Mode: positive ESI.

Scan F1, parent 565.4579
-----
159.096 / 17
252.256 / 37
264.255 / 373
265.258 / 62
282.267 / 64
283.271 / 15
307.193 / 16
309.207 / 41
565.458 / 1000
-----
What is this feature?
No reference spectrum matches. Candidate ion formulas, none certain: C33H61N2O5+ (score 0.27, explains 51%). Retention time: 11.3 min.

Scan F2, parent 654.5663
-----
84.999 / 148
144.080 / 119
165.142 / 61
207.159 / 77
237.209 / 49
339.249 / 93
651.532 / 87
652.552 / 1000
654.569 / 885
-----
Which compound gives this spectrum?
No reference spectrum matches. Candidate ion formulas, none certain: C39H76NO6+ (score 0.15, explains 35%). Retention time: 11.9 min.

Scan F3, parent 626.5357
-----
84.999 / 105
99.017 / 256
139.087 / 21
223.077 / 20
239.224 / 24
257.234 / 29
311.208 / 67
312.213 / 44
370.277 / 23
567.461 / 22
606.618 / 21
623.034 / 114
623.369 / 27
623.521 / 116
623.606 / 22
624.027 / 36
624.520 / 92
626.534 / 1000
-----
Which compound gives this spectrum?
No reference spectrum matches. No confident formula. By mass alone: 139.087 C7H11N2O+. Retention time: 11.5 min.

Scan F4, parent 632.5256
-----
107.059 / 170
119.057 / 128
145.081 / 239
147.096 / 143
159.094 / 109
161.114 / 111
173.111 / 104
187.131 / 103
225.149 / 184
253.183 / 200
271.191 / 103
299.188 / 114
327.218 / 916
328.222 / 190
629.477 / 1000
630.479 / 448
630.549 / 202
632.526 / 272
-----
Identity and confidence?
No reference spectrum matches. No confident formula. Retention time: 10.4 min.

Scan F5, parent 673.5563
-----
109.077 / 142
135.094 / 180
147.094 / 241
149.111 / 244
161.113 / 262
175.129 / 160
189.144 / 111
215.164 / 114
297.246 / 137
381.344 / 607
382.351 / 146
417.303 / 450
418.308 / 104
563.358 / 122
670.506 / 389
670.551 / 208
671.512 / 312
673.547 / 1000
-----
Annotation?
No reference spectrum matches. No confident formula. Retention time: 10.4 min.

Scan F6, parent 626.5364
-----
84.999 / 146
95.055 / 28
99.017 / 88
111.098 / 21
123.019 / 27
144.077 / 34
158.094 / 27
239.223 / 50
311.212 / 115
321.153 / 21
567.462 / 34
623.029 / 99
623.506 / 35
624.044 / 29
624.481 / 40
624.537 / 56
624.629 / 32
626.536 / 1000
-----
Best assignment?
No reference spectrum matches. No confident formula. Losses from the precursor: C3H9N to 567.462. By mass alone: 123.019 C5H3N2O2+. Retention time: 11.7 min.

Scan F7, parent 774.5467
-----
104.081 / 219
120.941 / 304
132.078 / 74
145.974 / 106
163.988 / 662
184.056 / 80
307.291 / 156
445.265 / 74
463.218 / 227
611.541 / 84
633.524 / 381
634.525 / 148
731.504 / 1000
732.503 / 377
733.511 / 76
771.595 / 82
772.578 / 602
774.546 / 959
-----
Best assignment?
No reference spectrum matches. No confident formula. Losses from the precursor: C2H8NO4P to 633.524. Retention time: 12.1 min.

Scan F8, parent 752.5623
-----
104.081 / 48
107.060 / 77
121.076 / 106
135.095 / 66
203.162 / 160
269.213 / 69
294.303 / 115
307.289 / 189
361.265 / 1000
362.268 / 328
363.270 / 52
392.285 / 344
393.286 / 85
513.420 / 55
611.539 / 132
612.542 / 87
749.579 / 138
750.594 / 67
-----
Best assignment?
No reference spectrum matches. No confident formula. By mass alone: 107.060 C6H7N2+. Retention time: 10.8 min.

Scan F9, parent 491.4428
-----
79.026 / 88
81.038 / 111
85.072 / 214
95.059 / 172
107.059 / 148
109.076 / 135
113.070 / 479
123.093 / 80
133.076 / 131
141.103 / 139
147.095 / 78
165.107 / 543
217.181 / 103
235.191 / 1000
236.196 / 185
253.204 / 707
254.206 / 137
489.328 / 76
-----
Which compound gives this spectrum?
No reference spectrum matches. No confident formula. By mass alone: 109.076 C6H9N2+. Retention time: 10.8 min.

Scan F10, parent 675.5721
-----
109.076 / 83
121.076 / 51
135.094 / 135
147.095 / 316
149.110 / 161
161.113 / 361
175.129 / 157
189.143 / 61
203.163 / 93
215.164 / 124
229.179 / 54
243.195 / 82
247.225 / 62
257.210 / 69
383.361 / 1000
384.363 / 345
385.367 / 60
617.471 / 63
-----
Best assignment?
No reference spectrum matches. No confident formula. By mass alone: 109.076 C6H9N2+. Retention time: 12.0 min.

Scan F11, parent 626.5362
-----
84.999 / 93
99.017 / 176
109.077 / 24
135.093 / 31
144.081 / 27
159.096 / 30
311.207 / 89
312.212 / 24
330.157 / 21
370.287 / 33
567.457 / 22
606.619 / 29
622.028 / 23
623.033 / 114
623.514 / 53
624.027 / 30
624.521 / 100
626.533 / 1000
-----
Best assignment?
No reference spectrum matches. No confident formula. By mass alone: 144.081 C10H10N+. Retention time: 11.6 min.

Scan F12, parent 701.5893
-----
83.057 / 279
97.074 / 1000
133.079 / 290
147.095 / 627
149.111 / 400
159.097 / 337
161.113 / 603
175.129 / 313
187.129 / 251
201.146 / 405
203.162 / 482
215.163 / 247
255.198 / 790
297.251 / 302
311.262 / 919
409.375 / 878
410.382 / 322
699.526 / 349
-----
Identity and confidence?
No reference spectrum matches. No confident formula. Retention time: 10.5 min.

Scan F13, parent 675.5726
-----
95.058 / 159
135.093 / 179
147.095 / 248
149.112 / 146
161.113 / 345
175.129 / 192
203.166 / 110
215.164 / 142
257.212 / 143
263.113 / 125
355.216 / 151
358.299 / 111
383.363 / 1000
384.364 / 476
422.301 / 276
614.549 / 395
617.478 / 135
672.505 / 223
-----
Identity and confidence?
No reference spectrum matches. No confident formula. Retention time: 11.9 min.

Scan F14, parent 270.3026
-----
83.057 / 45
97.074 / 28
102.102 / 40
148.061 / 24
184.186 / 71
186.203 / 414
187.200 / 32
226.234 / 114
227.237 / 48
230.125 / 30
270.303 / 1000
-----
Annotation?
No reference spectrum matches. No confident formula. Retention time: 11.6 min.

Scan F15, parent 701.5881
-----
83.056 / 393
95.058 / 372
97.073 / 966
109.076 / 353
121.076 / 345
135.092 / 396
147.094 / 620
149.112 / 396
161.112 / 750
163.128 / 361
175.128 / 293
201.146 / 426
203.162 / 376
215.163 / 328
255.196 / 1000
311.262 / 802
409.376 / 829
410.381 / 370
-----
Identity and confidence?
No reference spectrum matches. No confident formula. By mass alone: 109.076 C6H9N2+. Retention time: 10.6 min.

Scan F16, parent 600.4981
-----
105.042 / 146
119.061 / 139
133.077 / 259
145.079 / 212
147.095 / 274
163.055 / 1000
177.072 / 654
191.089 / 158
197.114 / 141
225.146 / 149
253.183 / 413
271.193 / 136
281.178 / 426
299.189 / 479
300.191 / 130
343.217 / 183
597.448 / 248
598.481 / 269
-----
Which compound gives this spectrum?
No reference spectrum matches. No confident formula. By mass alone: 163.055 C13H7+. Retention time: 10.5 min.

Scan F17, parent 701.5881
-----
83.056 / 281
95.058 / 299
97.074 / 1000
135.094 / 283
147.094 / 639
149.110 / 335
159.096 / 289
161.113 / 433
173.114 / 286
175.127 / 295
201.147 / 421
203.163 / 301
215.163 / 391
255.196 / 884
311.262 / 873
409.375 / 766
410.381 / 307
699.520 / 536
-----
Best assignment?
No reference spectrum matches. No confident formula. Retention time: 10.5 min.

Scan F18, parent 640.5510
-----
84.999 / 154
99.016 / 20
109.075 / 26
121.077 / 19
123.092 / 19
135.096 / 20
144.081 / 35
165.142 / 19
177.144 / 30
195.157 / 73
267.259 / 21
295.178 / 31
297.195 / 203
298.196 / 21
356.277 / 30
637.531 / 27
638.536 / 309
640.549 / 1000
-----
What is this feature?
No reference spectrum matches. No confident formula. By mass alone: 144.081 C10H10N+, 123.092 C7H11N2+, 109.075 C6H9N2+. Retention time: 11.5 min.

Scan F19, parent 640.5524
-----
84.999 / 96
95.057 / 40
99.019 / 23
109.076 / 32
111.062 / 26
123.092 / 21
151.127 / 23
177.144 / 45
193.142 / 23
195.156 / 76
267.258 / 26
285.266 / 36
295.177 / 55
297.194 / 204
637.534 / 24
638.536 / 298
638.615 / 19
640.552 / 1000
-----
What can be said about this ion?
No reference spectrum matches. No confident formula. By mass alone: 109.076 C6H9N2+, 99.019 C3H3N2O2+. Retention time: 11.5 min.

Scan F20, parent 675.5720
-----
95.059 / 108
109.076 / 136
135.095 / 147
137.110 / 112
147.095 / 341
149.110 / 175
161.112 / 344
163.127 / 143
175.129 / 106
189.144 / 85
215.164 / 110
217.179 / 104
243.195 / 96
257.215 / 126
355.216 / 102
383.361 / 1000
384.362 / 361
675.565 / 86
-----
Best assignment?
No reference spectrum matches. No confident formula. By mass alone: 109.076 C6H9N2+. Retention time: 12.0 min.

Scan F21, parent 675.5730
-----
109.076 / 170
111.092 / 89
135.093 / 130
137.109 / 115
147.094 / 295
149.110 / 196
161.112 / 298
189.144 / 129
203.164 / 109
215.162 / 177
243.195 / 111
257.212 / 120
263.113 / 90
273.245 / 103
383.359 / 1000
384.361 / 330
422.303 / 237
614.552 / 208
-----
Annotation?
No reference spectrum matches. No confident formula. By mass alone: 111.092 C6H11N2+, 109.076 C6H9N2+. Retention time: 12.0 min.

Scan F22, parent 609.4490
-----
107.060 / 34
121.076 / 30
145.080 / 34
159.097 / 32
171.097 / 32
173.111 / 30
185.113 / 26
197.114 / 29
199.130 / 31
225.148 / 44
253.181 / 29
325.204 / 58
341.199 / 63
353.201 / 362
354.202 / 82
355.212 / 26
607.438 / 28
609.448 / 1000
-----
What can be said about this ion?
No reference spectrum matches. No confident formula. Retention time: 10.4 min.

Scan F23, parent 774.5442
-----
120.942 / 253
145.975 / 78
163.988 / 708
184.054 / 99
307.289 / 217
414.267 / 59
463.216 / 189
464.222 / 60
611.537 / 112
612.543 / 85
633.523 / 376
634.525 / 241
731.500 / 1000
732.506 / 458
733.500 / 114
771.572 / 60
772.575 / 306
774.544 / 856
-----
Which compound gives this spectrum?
Tentatively the lipid PE O-38:5 (C43H78NO7P, [M+Na]+). Another ion of the same compound would help confirm this. Retention time: 10.3 min.
Peak formulas, by exact mass: 611.537: C39H72NaO3+; 731.500: C41H73NaO7P+ loss of C2H5N; 733.500: C40H73NNaO7P+•; 774.544: precursor

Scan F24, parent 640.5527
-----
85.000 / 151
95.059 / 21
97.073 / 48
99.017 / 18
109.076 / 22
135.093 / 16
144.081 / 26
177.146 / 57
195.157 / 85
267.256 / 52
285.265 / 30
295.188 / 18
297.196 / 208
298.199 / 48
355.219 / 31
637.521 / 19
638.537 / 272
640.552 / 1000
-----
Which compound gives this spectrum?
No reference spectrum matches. No confident formula. By mass alone: 144.081 C10H10N+, 109.076 C6H9N2+. Retention time: 11.3 min.

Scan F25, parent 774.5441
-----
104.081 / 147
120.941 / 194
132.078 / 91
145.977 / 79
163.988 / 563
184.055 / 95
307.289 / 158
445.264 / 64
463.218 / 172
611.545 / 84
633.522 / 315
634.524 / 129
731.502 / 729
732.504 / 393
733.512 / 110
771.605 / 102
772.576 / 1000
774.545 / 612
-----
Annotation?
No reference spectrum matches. No confident formula. Losses from the precursor: C2H8NO4P to 633.522. By mass alone: 104.081 C3H10N3O+. Retention time: 10.9 min.

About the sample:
Sample origin: Sarcophyton glaucum
Instrument: maXis
This injection: extract: dichloromethane-methanol (1:1); material: soft coral tissue, dried; latitude and longitude as deposited: 7.21 N, 134.38 E; method: C18 reverse phase, ESI positive, maXis; genotype: clade D
Dataset: Sarcophyton coral samples from Palau
MassIVE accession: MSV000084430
